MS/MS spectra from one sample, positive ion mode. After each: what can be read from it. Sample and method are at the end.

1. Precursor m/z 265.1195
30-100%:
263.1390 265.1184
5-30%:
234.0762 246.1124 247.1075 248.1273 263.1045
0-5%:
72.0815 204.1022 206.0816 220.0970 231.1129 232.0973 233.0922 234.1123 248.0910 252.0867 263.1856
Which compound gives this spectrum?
Tentative composition C13H17N2O4+. Observed at 209 s.

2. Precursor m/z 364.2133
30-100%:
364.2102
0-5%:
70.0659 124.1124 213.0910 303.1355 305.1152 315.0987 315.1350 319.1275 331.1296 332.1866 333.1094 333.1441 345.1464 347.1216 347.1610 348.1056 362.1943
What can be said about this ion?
Tentative composition C20H30NO5+. A better scan would help confirm this. Observed at 209 s.

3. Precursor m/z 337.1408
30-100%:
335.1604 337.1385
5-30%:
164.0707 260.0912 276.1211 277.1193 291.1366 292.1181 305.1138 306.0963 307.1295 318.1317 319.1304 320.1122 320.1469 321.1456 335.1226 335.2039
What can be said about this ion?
Tentative composition C16H21N2O6+. (p = 0.75). Observed at 210 s.
Annotated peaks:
- m/z 337.1385 C16H21N2O6+ (precursor)
- m/z 320.1122 C16H18NO6+
- m/z 319.1304 C16H19N2O5+
- m/z 307.1295 C15H19N2O5+
- m/z 306.0963 C15H16NO6+
- m/z 305.1138 C15H17N2O5+
- m/z 292.1181 C15H18NO5+
- m/z 277.1193 C14H17N2O4+
- m/z 260.0912 C14H14NO4+
- m/z 164.0707 C9H10NO2+

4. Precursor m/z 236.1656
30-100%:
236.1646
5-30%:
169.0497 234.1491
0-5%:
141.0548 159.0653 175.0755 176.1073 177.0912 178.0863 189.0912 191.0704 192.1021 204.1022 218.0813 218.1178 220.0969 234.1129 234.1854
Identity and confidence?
Tentative composition C14H22NO2+. Observed at 210 s.

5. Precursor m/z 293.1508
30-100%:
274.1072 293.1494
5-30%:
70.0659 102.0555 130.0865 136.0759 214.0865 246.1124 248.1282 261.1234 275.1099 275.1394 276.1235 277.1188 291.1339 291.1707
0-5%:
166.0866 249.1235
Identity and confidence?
Likely formula C15H20N2O4 ([M+H]+, ion C15H21N2O4+). (p = 0.85). Observed at 211 s.
Annotated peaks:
- m/z 293.1494 C15H21N2O4+ (precursor)
- m/z 277.1188 C14H17N2O4+
- m/z 276.1235 C15H18NO4+
- m/z 275.1394 C15H19N2O3+
- m/z 261.1234 C14H17N2O3+
- m/z 249.1235 C13H17N2O3+
- m/z 248.1282 C14H18NO3+
- m/z 246.1124 C14H16NO3+
- m/z 214.0865 C13H12NO2+
- m/z 166.0866 C9H12NO2+
- m/z 136.0759 C8H10NO+
- m/z 130.0865 C6H12NO2+
- m/z 102.0555 C4H8NO2+
- m/z 70.0659 C4H8N+

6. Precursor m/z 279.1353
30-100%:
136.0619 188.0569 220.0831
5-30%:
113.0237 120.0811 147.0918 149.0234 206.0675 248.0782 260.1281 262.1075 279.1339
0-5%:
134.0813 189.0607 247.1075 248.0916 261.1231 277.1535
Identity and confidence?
Ion formula C14H19N2O4+; adduct and structure open. A better scan would help confirm this. Observed at 211 s.

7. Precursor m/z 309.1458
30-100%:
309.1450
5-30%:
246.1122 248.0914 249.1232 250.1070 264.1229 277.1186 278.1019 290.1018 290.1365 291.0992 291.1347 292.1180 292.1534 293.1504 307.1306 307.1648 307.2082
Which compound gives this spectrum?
Tentative composition C15H21N2O5+. (p = 0.81). Observed at 212 s.
Annotated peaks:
- m/z 309.1450 C15H21N2O5+ (precursor)
- m/z 292.1180 C15H18NO5+
- m/z 291.1347 C15H19N2O4+
- m/z 278.1019 C14H16NO5+
- m/z 277.1186 C14H17N2O4+
- m/z 264.1229 C14H18NO4+
- m/z 250.1070 C13H16NO4+
- m/z 249.1232 C13H17N2O3+
- m/z 248.0914 C13H14NO4+
- m/z 246.1122 C14H16NO3+

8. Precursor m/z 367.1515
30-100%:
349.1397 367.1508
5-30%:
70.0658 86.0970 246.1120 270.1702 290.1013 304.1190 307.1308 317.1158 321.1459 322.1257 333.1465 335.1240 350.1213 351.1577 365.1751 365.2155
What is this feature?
Tentative composition C17H23N2O7+. A better scan would help confirm this. (p = 0.76). Observed at 212 s.
Annotated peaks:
- m/z 367.1508 C17H23N2O7+ (precursor)
- m/z 349.1397 C17H21N2O6+
- m/z 335.1240 C16H19N2O6+
- m/z 321.1459 C16H21N2O5+
- m/z 317.1158 C16H17N2O5+
- m/z 307.1308 C15H19N2O5+
- m/z 304.1190 C16H18NO5+
- m/z 290.1013 C15H16NO5+
- m/z 246.1120 C14H16NO3+
- m/z 86.0970 C5H12N+
- m/z 70.0658 C4H8N+

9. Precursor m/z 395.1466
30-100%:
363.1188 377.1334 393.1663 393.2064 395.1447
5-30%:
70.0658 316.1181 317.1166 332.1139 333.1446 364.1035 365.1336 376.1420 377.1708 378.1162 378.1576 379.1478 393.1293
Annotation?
Losses from the precursor: CH5N to 364.1035, CH4O to 363.1188. Small ions: 70.0658 C4H8N+. No formula scored well. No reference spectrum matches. Observed at 212 s.

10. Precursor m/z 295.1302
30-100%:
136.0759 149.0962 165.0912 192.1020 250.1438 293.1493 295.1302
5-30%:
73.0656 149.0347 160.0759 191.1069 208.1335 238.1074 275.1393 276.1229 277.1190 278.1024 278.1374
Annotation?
Likely formula C14H18N2O5 ([M+H]+, ion C14H19N2O5+). (p = 0.78). Observed at 212 s.
Annotated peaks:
- m/z 295.1302 C14H19N2O5+ (precursor)
- m/z 278.1024 C14H16NO5+
- m/z 277.1190 C14H17N2O4+
- m/z 238.1074 C12H16NO4+
- m/z 208.1335 C12H18NO2+
- m/z 192.1020 C11H14NO2+
- m/z 191.1069 C12H15O2+
- m/z 165.0912 C10H13O2+
- m/z 160.0759 C10H10NO+
- m/z 149.0962 C10H13O+
- m/z 149.0347 C7H5N2O2+
- m/z 136.0759 C8H10NO+
- m/z 73.0656 C4H9O+

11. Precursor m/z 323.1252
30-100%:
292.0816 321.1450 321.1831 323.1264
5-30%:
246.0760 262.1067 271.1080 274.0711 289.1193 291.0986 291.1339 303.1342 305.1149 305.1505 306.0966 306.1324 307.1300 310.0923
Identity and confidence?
Losses from the precursor: H2O to 305.1149, CH5N to 292.0816, CH4O to 291.0986. No formula scored well. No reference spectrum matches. Observed at 213 s.

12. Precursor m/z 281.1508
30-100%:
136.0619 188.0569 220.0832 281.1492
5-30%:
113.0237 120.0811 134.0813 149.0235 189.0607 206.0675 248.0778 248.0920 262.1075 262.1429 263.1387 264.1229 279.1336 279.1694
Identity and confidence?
Ion formula C14H21N2O4+; adduct and structure open. This ion alone may not settle the call. Observed at 213 s.

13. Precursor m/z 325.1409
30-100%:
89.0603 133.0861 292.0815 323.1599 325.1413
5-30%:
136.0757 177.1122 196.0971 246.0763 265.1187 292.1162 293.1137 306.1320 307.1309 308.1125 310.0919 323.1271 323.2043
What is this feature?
Likely formula C15H17NO6 ([M+NH4]+, ion C15H21N2O6+). (p = 0.77). Observed at 213 s.
Annotated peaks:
- m/z 325.1413 C15H21N2O6+ (precursor)
- m/z 308.1125 C15H18NO6+
- m/z 307.1309 C15H19N2O5+
- m/z 293.1137 C14H17N2O5+
- m/z 265.1187 C13H17N2O4+
- m/z 246.0763 C13H12NO4+
- m/z 196.0971 C10H14NO3+
- m/z 177.1122 C8H17O4+
- m/z 136.0757 C8H10NO+
- m/z 133.0861 C6H13O3+
- m/z 89.0603 C4H9O2+

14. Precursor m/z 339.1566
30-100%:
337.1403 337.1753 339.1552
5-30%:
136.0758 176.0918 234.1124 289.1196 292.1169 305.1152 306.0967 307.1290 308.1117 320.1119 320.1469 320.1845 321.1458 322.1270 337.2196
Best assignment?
Likely formula C16H19NO6 ([M+NH4]+, ion C16H23N2O6+). (p = 0.83). Observed at 213 s.
Annotated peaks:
- m/z 339.1552 C16H23N2O6+ (precursor)
- m/z 321.1458 C16H21N2O5+
- m/z 308.1117 C15H18NO6+
- m/z 307.1290 C15H19N2O5+
- m/z 305.1152 C15H17N2O5+
- m/z 292.1169 C15H18NO5+
- m/z 289.1196 C15H17N2O4+
- m/z 234.1124 C13H16NO3+
- m/z 176.0918 C7H14NO4+
- m/z 136.0758 C8H10NO+

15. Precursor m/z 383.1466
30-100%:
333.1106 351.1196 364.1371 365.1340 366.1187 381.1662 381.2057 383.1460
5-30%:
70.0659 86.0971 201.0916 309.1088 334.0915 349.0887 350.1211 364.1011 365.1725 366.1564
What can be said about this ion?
Losses from the precursor: NH3 to 366.1187, H2O to 365.1340, CH4O to 351.1196. Small ions: 86.0971 C5H12N+, 70.0659 C4H8N+. No formula scored well. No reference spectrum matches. Observed at 213 s.

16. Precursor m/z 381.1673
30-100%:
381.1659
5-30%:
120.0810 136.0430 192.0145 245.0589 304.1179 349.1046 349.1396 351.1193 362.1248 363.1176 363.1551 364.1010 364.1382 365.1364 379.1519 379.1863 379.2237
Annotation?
Tentative composition C18H25N2O7+. This ion alone may not settle the call. (p = 0.87). Observed at 213 s.
Annotated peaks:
- m/z 381.1659 C18H25N2O7+ (precursor)
- m/z 365.1364 C17H21N2O7+
- m/z 364.1382 C18H22NO7+
- m/z 363.1551 C18H23N2O6+
- m/z 351.1193 C16H19N2O7+
- m/z 349.1396 C17H21N2O6+
- m/z 304.1179 C16H18NO5+
- m/z 192.0145 C5H6NO7+
- m/z 120.0810 C8H10N+

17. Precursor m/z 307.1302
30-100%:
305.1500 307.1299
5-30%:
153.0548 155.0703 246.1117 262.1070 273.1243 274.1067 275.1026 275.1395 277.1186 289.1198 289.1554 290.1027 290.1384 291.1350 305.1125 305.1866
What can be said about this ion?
Tentative composition C15H19N2O5+. (p = 0.57). Observed at 214 s.
Annotated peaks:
- m/z 307.1299 C15H19N2O5+ (precursor)
- m/z 290.1027 C15H16NO5+
- m/z 289.1198 C15H17N2O4+
- m/z 277.1186 C14H17N2O4+
- m/z 275.1026 C14H15N2O4+
- m/z 262.1070 C14H16NO4+
- m/z 246.1117 C14H16NO3+
- m/z 155.0703 C8H11O3+
- m/z 153.0548 C8H9O3+

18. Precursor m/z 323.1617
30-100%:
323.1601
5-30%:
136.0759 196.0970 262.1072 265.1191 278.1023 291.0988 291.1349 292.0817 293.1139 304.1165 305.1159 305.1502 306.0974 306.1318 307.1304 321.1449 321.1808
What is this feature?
Likely formula C16H19NO5 ([M+NH4]+, ion C16H23N2O5+). A better scan would help confirm this. (p = 0.76). Observed at 214 s.
Annotated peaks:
- m/z 323.1601 C16H23N2O5+ (precursor)
- m/z 307.1304 C15H19N2O5+
- m/z 305.1502 C16H21N2O4+
- m/z 293.1139 C14H17N2O5+
- m/z 291.1349 C15H19N2O4+
- m/z 278.1023 C14H16NO5+
- m/z 265.1191 C13H17N2O4+
- m/z 262.1072 C14H16NO4+
- m/z 196.0970 C10H14NO3+
- m/z 136.0759 C8H10NO+

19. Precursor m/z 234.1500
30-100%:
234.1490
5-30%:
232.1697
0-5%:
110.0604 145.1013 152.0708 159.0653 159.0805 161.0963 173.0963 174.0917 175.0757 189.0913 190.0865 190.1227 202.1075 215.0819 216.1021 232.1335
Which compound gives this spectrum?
Tentative composition C14H20NO2+. (p = 0.72). Observed at 214 s.
Annotated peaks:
- m/z 234.1490 C14H20NO2+ (precursor)
- m/z 190.1227 C12H16NO+
- m/z 190.0865 C11H12NO2+
- m/z 189.0913 C12H13O2+
- m/z 175.0757 C11H11O2+
- m/z 174.0917 C11H12NO+
- m/z 173.0963 C12H13O+
- m/z 161.0963 C11H13O+
- m/z 159.0805 C11H11O+
- m/z 152.0708 C8H10NO2+
- m/z 145.1013 C11H13+
- m/z 110.0604 C6H8NO+

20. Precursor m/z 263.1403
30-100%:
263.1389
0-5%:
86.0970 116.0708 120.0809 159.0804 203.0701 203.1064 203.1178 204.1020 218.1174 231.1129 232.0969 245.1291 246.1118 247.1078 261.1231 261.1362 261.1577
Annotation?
Ion formula C14H19N2O3+; adduct and structure open. A better scan would help confirm this. (p = 0.97). Observed at 214 s.
Annotated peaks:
- m/z 263.1389 C14H19N2O3+ (precursor)
- m/z 247.1078 C13H15N2O3+
- m/z 246.1118 C14H16NO3+
- m/z 245.1291 C14H17N2O2+
- m/z 232.0969 C13H14NO3+
- m/z 231.1129 C13H15N2O2+
- m/z 218.1174 C13H16NO2+
- m/z 204.1020 C12H14NO2+
- m/z 203.1178 C12H15N2O+
- m/z 203.1064 C13H15O2+
- m/z 203.0701 C12H11O3+
- m/z 159.0804 C11H11O+
- m/z 120.0809 C8H10N+
- m/z 116.0708 C5H10NO2+
- m/z 86.0970 C5H12N+

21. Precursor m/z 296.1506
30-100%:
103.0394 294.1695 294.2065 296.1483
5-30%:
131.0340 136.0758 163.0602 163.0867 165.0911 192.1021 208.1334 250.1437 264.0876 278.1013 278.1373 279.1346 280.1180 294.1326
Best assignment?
Ion formula C15H22NO5+; adduct and structure open. A better scan would help confirm this. Observed at 214 s.

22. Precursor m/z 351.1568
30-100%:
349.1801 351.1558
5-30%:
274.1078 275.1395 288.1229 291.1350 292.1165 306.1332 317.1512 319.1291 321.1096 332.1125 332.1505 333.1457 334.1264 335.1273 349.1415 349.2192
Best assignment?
Tentative composition C17H23N2O6+. Observed at 214 s.

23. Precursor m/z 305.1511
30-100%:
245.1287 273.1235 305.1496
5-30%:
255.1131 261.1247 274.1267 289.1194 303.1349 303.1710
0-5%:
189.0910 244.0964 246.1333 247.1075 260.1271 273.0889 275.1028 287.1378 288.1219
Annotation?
Likely formula C16H20N2O4 ([M+H]+, ion C16H21N2O4+). (p = 0.81). Observed at 215 s.
Annotated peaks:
- m/z 305.1496 C16H21N2O4+ (precursor)
- m/z 289.1194 C15H17N2O4+
- m/z 273.1235 C15H17N2O3+
- m/z 261.1247 C14H17N2O3+
- m/z 260.1271 C15H18NO3+
- m/z 255.1131 C15H15N2O2+
- m/z 245.1287 C14H17N2O2+

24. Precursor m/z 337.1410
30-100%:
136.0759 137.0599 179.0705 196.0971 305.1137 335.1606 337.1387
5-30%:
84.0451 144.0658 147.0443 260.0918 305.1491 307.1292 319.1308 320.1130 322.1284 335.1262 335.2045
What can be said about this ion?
Tentative composition C16H21N2O6+. (p = 0.72). Observed at 216 s.
Annotated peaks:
- m/z 337.1387 C16H21N2O6+ (precursor)
- m/z 320.1130 C16H18NO6+
- m/z 319.1308 C16H19N2O5+
- m/z 307.1292 C15H19N2O5+
- m/z 305.1137 C15H17N2O5+
- m/z 260.0918 C14H14NO4+
- m/z 196.0971 C10H14NO3+
- m/z 179.0705 C10H11O3+
- m/z 147.0443 C9H7O2+
- m/z 144.0658 C6H10NO3+
- m/z 137.0599 C8H9O2+
- m/z 136.0759 C8H10NO+
- m/z 84.0451 C4H6NO+

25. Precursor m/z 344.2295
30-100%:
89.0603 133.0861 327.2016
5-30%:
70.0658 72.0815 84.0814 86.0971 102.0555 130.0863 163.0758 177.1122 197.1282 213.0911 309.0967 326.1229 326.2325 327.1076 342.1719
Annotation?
Tentative composition C14H34NO8+. (p = 0.90). Observed at 216 s.
Annotated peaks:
- m/z 327.2016 C14H31O8+
- m/z 177.1122 C8H17O4+
- m/z 163.0758 C10H11O2+
- m/z 133.0861 C6H13O3+
- m/z 89.0603 C4H9O2+

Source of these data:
Listed for the study as a whole: Synechococcus, environmental samples
Instrument: Q Exactive HF-X
Preparation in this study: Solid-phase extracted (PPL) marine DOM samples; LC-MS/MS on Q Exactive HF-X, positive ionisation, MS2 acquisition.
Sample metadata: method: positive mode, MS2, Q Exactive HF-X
Dataset: DOM Interlab-LCMS 2021 - lab 18
